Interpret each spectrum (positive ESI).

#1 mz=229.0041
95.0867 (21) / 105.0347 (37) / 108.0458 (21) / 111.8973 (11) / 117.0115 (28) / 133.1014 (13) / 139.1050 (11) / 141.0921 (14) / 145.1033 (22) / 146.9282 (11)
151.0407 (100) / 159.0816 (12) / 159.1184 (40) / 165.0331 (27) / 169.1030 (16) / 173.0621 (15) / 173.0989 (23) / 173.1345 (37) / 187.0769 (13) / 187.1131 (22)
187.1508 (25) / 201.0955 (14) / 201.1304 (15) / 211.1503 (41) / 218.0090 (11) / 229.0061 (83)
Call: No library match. Formula: undetermined. Retention time: 10.1 min.

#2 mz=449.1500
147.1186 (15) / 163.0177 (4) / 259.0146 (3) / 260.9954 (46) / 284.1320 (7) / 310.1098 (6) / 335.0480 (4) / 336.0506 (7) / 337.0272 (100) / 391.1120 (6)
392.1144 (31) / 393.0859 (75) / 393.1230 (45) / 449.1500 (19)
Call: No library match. Formula: undetermined. Precursor loses C4H8 to 393.0859. Low-mass fragments fit 147.1186 C11H15+. Retention time: 7.5 min.

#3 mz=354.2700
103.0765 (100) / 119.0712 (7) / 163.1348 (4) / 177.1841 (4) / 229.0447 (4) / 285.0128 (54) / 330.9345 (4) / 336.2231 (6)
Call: Best ion formula, uncertain: C20H36NO4+. Retention time: 6.2 min.
Peaks:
163.1348 = C8H19O3+ (C12H17NO lost)
119.0712 = C5H11O3+
103.0765 = C5H11O2+

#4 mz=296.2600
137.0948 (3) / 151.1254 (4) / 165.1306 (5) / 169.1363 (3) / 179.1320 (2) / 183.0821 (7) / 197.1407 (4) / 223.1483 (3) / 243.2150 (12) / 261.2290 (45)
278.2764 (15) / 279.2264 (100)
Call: The ion is C18H34NO2+. A better scan would help confirm this. Much of the strong signal is not assigned to this ion. Retention time: 9.6 min.

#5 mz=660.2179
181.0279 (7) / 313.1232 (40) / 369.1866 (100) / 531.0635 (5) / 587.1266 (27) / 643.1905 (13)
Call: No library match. Formula candidates: C41H30N3O6+ (score 0.10, explains 100%). Precursor loses NH3 to 643.1905. Retention time: 7.4 min.

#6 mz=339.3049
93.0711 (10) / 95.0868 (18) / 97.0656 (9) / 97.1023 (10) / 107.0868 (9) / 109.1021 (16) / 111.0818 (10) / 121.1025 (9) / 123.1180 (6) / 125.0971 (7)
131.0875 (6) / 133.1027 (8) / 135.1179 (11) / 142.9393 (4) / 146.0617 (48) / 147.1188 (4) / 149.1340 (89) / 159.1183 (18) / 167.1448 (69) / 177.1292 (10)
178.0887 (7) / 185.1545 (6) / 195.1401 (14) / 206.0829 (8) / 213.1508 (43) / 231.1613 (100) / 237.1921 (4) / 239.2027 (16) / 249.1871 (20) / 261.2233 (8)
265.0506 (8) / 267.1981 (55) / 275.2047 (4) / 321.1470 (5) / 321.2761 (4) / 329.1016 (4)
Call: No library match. Formula: undetermined. Low-mass fragments fit 159.1183 C12H15+, 149.1340 C11H17+, 135.1179 C10H15+, 133.1027 C10H13+, 131.0875 C10H11+, 123.1180 C9H15+, 121.1025 C9H13+, 109.1021 C8H13+, 107.0868 C8H11+, 97.1023 C7H13+, 95.0868 C7H11+, 93.0711 C7H9+. Retention time: 6.8 min.

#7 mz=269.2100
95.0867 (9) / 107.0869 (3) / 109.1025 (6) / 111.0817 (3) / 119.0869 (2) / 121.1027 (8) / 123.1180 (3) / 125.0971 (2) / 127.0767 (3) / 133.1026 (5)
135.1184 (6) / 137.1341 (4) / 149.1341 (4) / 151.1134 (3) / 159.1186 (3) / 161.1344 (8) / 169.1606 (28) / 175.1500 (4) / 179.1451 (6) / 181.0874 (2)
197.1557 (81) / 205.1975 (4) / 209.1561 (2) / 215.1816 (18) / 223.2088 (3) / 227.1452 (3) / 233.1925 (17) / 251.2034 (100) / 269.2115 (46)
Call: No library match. Formula: undetermined. Retention time: 8.2 min.

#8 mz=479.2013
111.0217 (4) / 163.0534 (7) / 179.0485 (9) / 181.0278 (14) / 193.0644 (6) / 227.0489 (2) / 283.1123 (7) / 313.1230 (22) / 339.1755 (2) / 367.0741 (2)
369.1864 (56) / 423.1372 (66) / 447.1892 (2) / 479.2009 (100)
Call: Best ion formula, uncertain: C21H37O8P2+. Retention time: 6.6 min.
Peaks:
479.2009 = C21H37O8P2+ (precursor)
423.1372 = C17H29O8P2+ (C4H8 lost)
369.1864 = C19H30O5P+ (C2H7O3P lost)
313.1230 = C15H22O5P+ (C6H15O3P lost)
283.1123 = C14H20O4P+ (C7H17O4P lost)
193.0644 = C7H14O4P+
181.0278 = C5H10O5P+
179.0485 = C6H12O4P+
163.0534 = C6H12O3P+
111.0217 = C2H8O3P+

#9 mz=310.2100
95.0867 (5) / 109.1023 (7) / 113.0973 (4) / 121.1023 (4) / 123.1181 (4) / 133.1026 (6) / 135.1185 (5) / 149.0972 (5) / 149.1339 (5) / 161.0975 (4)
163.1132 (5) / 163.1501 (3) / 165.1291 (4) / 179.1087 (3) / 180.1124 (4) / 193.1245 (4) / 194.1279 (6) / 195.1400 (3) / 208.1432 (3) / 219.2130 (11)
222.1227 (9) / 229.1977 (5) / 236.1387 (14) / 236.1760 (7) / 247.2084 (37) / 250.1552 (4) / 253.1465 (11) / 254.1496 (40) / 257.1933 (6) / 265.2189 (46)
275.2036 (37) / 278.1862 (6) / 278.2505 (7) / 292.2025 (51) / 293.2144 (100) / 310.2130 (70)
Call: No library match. Formula: undetermined. Low-mass fragments fit 109.1023 C8H13+, 95.0867 C7H11+. Retention time: 6.2 min.

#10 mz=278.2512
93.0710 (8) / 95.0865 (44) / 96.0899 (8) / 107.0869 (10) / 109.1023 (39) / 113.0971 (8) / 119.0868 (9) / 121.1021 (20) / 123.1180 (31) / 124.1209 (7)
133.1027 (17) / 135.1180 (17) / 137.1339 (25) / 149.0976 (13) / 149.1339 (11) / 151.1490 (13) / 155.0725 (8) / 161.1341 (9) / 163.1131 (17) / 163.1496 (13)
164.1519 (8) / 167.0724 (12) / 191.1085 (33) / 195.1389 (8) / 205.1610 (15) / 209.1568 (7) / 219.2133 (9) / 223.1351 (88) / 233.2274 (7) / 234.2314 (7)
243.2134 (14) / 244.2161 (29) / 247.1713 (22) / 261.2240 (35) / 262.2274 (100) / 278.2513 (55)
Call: The ion is C18H32NO+. A better scan would help confirm this. Retention time: 7.3 min.
Peaks:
278.2513 = C18H32NO+ (precursor)
261.2240 = C18H29O+ (NH3 lost)
243.2134 = C18H27+ (H2O + NH3 lost)
233.2274 = C17H29+ (CH3NO lost)
219.2133 = C16H27+ (C2H5NO lost)
205.1610 = C14H21O+ (C4H11N lost)
163.1496 = C12H19+ (C6H13NO lost)
163.1131 = C11H15O+ (C7H17N lost)
161.1341 = C12H17+ (C6H15NO lost)
151.1490 = C11H19+ (C7H13NO lost)
149.1339 = C11H17+ (C7H15NO lost)
149.0976 = C10H13O+ (C8H19N lost)
137.1339 = C10H17+ (C8H15NO lost)
135.1180 = C10H15+ (C8H17NO lost)
133.1027 = C10H13+ (C8H19NO lost)
123.1180 = C9H15+ (C9H17NO lost)
121.1021 = C9H13+ (C9H19NO lost)
119.0868 = C9H11+ (C9H21NO lost)
113.0971 = C7H13O+ (C11H19N lost)
109.1023 = C8H13+ (C10H19NO lost)
107.0869 = C8H11+ (C10H21NO lost)
95.0865 = C7H11+ (C11H21NO lost)
93.0710 = C7H9+ (C11H23NO lost)

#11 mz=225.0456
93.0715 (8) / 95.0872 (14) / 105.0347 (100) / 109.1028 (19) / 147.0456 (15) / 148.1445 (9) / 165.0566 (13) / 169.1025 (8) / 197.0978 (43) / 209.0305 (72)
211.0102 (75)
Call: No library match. Formula: undetermined. Low-mass fragments fit 93.0715 C7H9+. Retention time: 10.1 min.

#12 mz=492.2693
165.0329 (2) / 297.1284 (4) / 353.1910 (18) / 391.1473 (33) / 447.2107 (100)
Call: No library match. Formula candidates: C32H34N3O2+ (score 0.14, explains 100%). Precursor loses C2H7N to 447.2107. Retention time: 5.9 min.

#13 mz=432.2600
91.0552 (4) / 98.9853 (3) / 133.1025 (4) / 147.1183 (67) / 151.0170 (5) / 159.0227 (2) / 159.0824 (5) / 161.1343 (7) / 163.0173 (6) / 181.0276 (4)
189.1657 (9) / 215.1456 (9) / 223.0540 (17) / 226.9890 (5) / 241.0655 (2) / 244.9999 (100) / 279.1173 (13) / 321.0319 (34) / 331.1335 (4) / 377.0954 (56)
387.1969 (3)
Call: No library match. Formula: undetermined. Low-mass fragments fit 161.1343 C12H17+, 147.1183 C11H15+. Retention time: 6.5 min.

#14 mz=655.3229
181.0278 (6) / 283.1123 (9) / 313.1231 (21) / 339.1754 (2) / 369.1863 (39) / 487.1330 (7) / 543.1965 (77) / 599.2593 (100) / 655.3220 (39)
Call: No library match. Formula candidates: C40H44N2NaO5+ (score 0.17, explains 100%). Precursor loses C4H8 to 599.2593. Retention time: 6.0 min.

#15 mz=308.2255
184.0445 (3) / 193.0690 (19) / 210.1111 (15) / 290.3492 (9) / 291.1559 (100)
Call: The ion is C18H30NO3+. A better scan would help confirm this. Much of the strong signal is not assigned to this ion. Retention time: 5.7 min.

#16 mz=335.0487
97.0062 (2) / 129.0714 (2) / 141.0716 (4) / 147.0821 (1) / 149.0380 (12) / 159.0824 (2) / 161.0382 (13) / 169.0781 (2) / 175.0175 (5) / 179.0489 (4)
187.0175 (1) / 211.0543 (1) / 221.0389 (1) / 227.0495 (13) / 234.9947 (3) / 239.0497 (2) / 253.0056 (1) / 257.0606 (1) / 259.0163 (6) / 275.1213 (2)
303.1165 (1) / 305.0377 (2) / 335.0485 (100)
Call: Reads as calcium adduct ion (CaC14H15O7+). Retention time: 7.0 min.

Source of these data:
Source: Mus musculus
Mass spectrometer: LTQ Orbitrap Velos
Preparation in this study: Lipid extraction from about 2x10^5 dendritic cells; LC-MS in positive ion mode on an LTQ Orbitrap Velos.
Time: 4 h
Material: dendritic cells
Method: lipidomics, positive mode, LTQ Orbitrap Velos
Treatment: mock inoculum
Data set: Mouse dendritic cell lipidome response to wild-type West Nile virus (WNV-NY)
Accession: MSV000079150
